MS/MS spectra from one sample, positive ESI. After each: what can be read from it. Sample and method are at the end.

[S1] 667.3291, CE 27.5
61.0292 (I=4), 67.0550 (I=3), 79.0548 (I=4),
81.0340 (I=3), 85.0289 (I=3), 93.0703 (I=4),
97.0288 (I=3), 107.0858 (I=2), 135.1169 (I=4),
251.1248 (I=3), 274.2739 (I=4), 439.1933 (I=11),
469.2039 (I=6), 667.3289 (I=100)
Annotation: C32H52NaO13+; most likely C32H52O13 as [M+Na]+. No structure assigned. Confidence 0.80.
Annotated peaks: 667.3289: C32H52NaO13+ precursor | 469.2039: C21H34NaO10+ | 439.1933: C20H32NaO9+ | 251.1248: C12H20NaO4+ | 135.1169: C10H15+ | 107.0858: C8H11+ | 97.0288: C5H5O2+ | 93.0703: C7H9+ | 85.0289: C4H5O2+ | 81.0340: C5H5O+ | 79.0548: C6H7+ | 67.0550: C5H7+ | 61.0292: C2H5O2+

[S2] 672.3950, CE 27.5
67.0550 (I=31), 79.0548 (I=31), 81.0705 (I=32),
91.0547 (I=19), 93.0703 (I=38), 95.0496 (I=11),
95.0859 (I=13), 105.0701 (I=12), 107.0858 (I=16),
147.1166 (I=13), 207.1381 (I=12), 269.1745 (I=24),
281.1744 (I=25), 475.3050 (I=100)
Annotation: C34H58NO12+; most likely C34H54O12 as [M+NH4]+. No structure assigned. Confidence 0.87.
Annotated peaks: 475.3050: C28H43O6+ | 281.1744: C16H25O4+ | 269.1745: C15H25O4+ | 207.1381: C13H19O2+ | 147.1166: C11H15+ | 107.0858: C8H11+ | 105.0701: C8H9+ | 95.0859: C7H11+ | 95.0496: C6H7O+ | 93.0703: C7H9+ | 91.0547: C7H7+ | 81.0705: C6H9+ | 79.0548: C6H7+ | 67.0550: C5H7+

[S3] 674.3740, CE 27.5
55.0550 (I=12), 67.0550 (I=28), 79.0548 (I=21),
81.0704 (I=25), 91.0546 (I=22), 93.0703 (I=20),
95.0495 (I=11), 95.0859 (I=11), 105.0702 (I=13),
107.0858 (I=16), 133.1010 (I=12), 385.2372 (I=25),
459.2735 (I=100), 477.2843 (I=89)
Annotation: C33H56NO13+; most likely C33H52O13 as [M+NH4]+. No structure assigned. Confidence 0.75.
Annotated peaks: 477.2843: C27H41O7+ | 133.1010: C10H13+ | 107.0858: C8H11+ | 105.0702: C8H9+ | 95.0859: C7H11+ | 95.0495: C6H7O+ | 93.0703: C7H9+ | 91.0546: C7H7+ | 81.0704: C6H9+ | 79.0548: C6H7+ | 67.0550: C5H7+ | 55.0550: C4H7+

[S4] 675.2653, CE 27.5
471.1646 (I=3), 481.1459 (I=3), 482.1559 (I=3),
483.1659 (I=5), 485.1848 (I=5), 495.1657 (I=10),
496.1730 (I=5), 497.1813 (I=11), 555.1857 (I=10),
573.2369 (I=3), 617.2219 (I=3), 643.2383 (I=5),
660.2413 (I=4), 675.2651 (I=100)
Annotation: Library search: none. Formula candidates: C35H39N4O10+, score 0.18. Losses from the precursor: CH4O to 643.2383.

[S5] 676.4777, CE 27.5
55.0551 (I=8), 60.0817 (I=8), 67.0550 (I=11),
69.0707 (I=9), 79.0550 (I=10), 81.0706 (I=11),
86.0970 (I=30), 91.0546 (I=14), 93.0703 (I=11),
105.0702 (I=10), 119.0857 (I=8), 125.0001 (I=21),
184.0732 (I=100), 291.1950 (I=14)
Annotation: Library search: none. Formula candidates: C31H72N3O8P2+, score 0.14. Fragments with one fitting formula: 119.0857 C9H11+, 105.0702 C8H9+, 93.0703 C7H9+, 91.0546 C7H7+, 86.0970 C5H12N+, 81.0706 C6H9+.

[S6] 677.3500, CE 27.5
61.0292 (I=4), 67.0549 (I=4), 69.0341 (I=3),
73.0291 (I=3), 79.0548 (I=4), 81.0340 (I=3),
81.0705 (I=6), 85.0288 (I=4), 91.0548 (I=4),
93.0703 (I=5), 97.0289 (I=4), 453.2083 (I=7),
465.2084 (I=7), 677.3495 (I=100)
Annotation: Ion formula probably C34H54NaO12+. Confidence 0.63.
Annotated peaks: 677.3495: C34H54NaO12+ precursor | 465.2084: C22H34NaO9+ | 453.2083: C21H34NaO9+ | 97.0289: C5H5O2+ | 93.0703: C7H9+ | 91.0548: C7H7+ | 85.0288: C4H5O2+ | 81.0705: C6H9+ | 81.0340: C5H5O+ | 79.0548: C6H7+ | 73.0291: C3H5O2+ | 69.0341: C4H5O+ | 67.0549: C5H7+ | 61.0292: C2H5O2+

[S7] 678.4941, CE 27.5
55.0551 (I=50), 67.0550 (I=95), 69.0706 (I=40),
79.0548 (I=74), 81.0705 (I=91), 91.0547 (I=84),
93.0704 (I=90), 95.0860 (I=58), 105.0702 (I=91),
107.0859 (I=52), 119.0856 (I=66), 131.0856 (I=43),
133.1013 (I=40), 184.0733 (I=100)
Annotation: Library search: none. No confident formula. Fragments with one fitting formula: 133.1013 C10H13+, 131.0856 C10H11+, 119.0856 C9H11+, 107.0859 C8H11+, 105.0702 C8H9+, 95.0860 C7H11+, 93.0704 C7H9+, 91.0547 C7H7+, 81.0705 C6H9+, 79.0548 C6H7+, 69.0706 C5H9+. Often a marker: 91.0547 (benzyl or tropylium); isomers are possible.

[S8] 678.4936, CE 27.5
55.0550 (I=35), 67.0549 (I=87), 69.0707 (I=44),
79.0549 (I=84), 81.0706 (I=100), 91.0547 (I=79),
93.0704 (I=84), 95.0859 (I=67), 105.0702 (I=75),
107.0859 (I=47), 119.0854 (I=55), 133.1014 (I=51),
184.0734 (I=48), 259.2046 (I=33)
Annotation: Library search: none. Formula candidates: C39H68NO8+, score 0.82. Top candidate: [M+H]+ of C39H67NO8. Assuming C39H68NO8+: fragments: 133.1014 C10H13+, 119.0854 C9H11+, 107.0859 C8H11+, 105.0702 C8H9+, 95.0859 C7H11+, 93.0704 C7H9+, 91.0547 C7H7+, 81.0706 C6H9+, 79.0549 C6H7+, 69.0707 C5H9+, 67.0549 C5H7+, 55.0550 C4H7+.

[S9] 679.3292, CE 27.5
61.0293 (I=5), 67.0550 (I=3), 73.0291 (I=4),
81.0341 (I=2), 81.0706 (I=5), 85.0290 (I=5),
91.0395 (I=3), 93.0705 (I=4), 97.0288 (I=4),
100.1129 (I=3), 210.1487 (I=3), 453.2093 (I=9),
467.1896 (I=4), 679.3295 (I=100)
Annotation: Ion formula probably C33H52NaO13+. Confidence 0.56.
Annotated peaks: 679.3295: C33H52NaO13+ precursor | 467.1896: C21H32NaO10+ | 453.2093: C21H34NaO9+ | 97.0288: C5H5O2+ | 93.0705: C7H9+ | 91.0395: C3H7O3+ | 85.0290: C4H5O2+ | 81.0706: C6H9+ | 81.0341: C5H5O+ | 73.0291: C3H5O2+ | 67.0550: C5H7+ | 61.0293: C2H5O2+

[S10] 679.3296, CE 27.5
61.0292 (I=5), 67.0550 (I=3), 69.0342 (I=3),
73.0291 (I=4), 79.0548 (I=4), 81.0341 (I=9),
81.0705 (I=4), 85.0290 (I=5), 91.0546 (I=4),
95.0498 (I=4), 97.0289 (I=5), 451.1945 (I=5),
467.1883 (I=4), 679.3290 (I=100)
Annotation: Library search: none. Formula candidates: C33H52NaO13+, score 0.12. Fragments with one fitting formula: 97.0289 C5H5O2+, 95.0498 C6H7O+, 91.0546 C7H7+, 85.0290 C4H5O2+, 81.0705 C6H9+, 81.0341 C5H5O+, 79.0548 C6H7+, 73.0291 C3H5O2+, 69.0342 C4H5O+. Often a marker: 91.0546 (benzyl or tropylium); isomers are possible.

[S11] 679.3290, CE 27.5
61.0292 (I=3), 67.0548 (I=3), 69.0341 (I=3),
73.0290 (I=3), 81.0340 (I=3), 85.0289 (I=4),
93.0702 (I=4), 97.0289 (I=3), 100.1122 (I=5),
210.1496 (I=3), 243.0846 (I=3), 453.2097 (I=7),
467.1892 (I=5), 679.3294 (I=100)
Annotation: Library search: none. No confident formula. Fragments with one fitting formula: 100.1122 C6H14N+, 97.0289 C5H5O2+, 93.0702 C7H9+, 85.0289 C4H5O2+, 81.0340 C5H5O+, 73.0290 C3H5O2+, 69.0341 C4H5O+, 67.0548 C5H7+.

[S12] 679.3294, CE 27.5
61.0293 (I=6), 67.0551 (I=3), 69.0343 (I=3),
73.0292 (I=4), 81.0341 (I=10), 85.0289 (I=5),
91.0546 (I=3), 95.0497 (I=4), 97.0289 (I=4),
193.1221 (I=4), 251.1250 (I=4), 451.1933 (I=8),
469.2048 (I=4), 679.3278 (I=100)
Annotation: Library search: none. No confident formula. Fragments with one fitting formula: 97.0289 C5H5O2+, 95.0497 C6H7O+, 91.0546 C7H7+, 85.0289 C4H5O2+, 81.0341 C5H5O+. Often a marker: 91.0546 (benzyl or tropylium); isomers are possible.

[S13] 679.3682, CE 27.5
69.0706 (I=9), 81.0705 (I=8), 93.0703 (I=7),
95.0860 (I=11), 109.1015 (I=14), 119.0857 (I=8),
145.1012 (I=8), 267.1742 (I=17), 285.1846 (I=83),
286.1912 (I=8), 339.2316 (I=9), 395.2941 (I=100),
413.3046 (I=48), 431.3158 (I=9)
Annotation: Ion formula probably C36H55O12+. Likely class: Steroids and steroid derivatives. Confidence 0.79.
Annotated peaks: 431.3158: C27H43O4+ | 413.3046: C27H41O3+ | 395.2941: C27H39O2+ | 339.2316: C23H31O2+ | 285.1846: C19H25O2+ | 267.1742: C19H23O+ | 145.1012: C11H13+ | 119.0857: C9H11+ | 109.1015: C8H13+ | 95.0860: C7H11+ | 93.0703: C7H9+ | 81.0705: C6H9+ | 69.0706: C5H9+

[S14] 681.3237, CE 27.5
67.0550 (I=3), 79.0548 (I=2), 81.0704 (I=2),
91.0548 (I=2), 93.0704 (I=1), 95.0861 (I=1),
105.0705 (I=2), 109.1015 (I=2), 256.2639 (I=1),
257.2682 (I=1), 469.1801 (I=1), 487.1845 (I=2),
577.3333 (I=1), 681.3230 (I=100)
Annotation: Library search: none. No confident formula. Fragments with one fitting formula: 109.1015 C8H13+, 105.0705 C8H9+, 95.0861 C7H11+, 93.0704 C7H9+, 91.0548 C7H7+, 81.0704 C6H9+, 79.0548 C6H7+. Often a marker: 91.0548 (benzyl or tropylium); isomers are possible.

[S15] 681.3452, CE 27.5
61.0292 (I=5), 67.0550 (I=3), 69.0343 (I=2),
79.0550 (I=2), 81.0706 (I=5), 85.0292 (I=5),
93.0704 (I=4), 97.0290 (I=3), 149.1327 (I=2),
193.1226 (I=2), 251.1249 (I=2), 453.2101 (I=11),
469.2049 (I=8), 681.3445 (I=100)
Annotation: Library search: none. Formula candidates: C33H54NaO13+, score 0.10. Fragments with one fitting formula: 149.1327 C11H17+, 97.0290 C5H5O2+, 93.0704 C7H9+, 85.0292 C4H5O2+, 81.0706 C6H9+.

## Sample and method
Organism listed for the study: Stachyurus yunnanensis
Instrument: Q Exactive
Project: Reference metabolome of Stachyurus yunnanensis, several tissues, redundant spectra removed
